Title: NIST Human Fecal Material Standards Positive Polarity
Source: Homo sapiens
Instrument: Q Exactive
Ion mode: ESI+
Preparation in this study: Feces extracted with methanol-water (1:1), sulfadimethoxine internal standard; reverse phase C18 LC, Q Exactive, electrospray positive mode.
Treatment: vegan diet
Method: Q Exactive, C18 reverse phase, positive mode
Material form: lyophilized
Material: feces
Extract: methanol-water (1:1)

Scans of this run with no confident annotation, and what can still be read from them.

{"Id": "F1", "PrecursorMz": 311.2218, "Charge": "1+", "RetentionTimeS": 309, "mz_values": [67.0547, 69.0703, 81.0701, 93.0700, 95.0856, 107.0858, 109.1015, 112.0760, 121.1014, 169.0650, 227.0706, 275.2009, 293.2115, 294.2150], "intensity_values": [14, 20, 26, 14, 21, 13, 14, 46, 14, 33, 62, 16, 100, 23], "annotation": ["C5H7+", "C5H9+", "C6H9+", "C7H9+", "C7H11+", "C8H11+", "C8H13+", "", "C9H13+", "", "", "C18H27O2+", "C18H29O3+", ""]}
Annotation: Ion formula probably C18H31O4+.

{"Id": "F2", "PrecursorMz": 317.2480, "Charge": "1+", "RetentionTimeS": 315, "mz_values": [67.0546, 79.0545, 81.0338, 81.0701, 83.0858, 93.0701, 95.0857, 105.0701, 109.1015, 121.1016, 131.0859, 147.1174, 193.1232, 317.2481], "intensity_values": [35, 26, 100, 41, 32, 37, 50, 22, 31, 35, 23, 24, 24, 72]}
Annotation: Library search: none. Formula: undetermined. Small ions: 147.1174 C11H15+, 131.0859 C10H11+, 121.1016 C9H13+, 109.1015 C8H13+, 105.0701 C8H9+, 95.0857 C7H11+, 93.0701 C7H9+, 83.0858 C6H11+, 81.0701 C6H9+, 81.0338 C5H5O+, 79.0545 C6H7+, 67.0546 C5H7+.

{"Id": "F3", "PrecursorMz": 189.1278, "Charge": "1+", "RetentionTimeS": 318, "mz_values": [81.0701, 93.0700, 95.0857, 105.0702, 105.9631, 107.0857, 109.1014, 118.9498, 119.0859, 133.1016, 147.1173, 161.1327, 174.1044, 189.1279], "intensity_values": [47, 6, 16, 20, 4, 5, 7, 3, 28, 30, 19, 17, 16, 100], "annotation": ["C6H9+", "C7H9+", "C7H11+", "C8H9+", "", "C8H11+", "C8H13+", "", "C9H11+", "C10H13+", "C11H15+", "C12H17+", "C12H14O+•", "precursor"]}
Annotation: Composition C13H17O+; not identified further. This scan alone may not settle the call.

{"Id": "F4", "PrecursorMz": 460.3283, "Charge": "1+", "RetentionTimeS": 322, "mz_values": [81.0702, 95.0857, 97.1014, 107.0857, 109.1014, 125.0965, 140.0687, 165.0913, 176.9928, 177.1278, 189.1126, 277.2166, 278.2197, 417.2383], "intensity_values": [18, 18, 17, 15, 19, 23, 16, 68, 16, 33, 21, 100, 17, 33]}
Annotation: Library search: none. Formula: undetermined. Small ions: 125.0965 C8H13O+, 109.1014 C8H13+, 107.0857 C8H11+, 97.1014 C7H13+, 95.0857 C7H11+, 81.0702 C6H9+.

{"Id": "F5", "PrecursorMz": 413.3421, "Charge": "1+", "RetentionTimeS": 347, "mz_values": [55.0548, 64.9778, 69.0703, 81.0701, 83.0494, 95.0857, 109.1013, 151.0757, 177.0916, 191.1069, 253.1956, 255.2113, 271.2055, 345.2382], "intensity_values": [18, 13, 23, 17, 46, 17, 15, 100, 18, 27, 15, 15, 19, 37], "annotation": ["C4H7+", "", "C5H9+", "C6H9+", "C5H7O+", "C7H11+", "C8H13+", "C9H11O2+", "C11H13O2+", "C12H15O2+", "C19H25+", "C19H27+", "C19H27O+", ""]}
Annotation: Ion formula probably C28H45O2+.
Candidates for C28H44O2 [M+H]+, with the chance of each: 0.30 1alpha-hydroxyvitamin D2, C=C1C(=CC=C2CCCC3(C)C2CCC3C(C)C=CC(C)C(C)C)CC(O)CC1O; 0.15 25-hydroxyvitamin D2, C=C1CCC(O)CC1=CC=C1CCCC2(C)C1CCC2C(C)C=CC(C)C(C)(C)O; 0.04 CC(C)=CCCC(C)CCCC(C)=CCCC1(C)CCc2cc(O)c(C)c(C)c2O1; 0.04 CC(=CCCC1(C)CCc2c(C)c(O)cc(C)c2O1)CCC=C(C)CCCC(C)C; 0.47 none of these

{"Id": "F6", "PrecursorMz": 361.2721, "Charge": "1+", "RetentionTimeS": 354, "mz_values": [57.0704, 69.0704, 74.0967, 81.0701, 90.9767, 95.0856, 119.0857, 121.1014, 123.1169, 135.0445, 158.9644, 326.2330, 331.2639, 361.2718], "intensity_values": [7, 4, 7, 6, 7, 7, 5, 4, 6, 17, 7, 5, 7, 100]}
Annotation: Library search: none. Formula: undetermined. Small ions: 123.1169 C9H15+, 121.1014 C9H13+, 119.0857 C9H11+, 95.0856 C7H11+, 81.0701 C6H9+, 74.0967 C4H12N+, 69.0704 C5H9+, 57.0704 C4H9+.

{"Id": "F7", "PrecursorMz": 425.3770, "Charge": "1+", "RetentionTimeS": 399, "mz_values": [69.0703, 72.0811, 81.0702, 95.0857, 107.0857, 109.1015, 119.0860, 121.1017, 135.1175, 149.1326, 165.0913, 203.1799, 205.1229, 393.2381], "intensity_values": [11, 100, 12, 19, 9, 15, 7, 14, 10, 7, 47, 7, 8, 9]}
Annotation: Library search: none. Formula: undetermined. Small ions: 149.1326 C11H17+, 135.1175 C10H15+, 121.1017 C9H13+, 119.0860 C9H11+, 109.1015 C8H13+, 107.0857 C8H11+, 95.0857 C7H11+, 81.0702 C6H9+, 72.0811 C4H10N+, 69.0703 C5H9+.

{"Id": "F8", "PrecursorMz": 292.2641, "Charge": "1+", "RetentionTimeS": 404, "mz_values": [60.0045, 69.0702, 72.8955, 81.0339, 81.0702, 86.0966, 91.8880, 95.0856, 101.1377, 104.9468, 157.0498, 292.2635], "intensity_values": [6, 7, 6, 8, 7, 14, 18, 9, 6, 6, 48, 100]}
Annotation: Ion formula probably C19H34NO+.
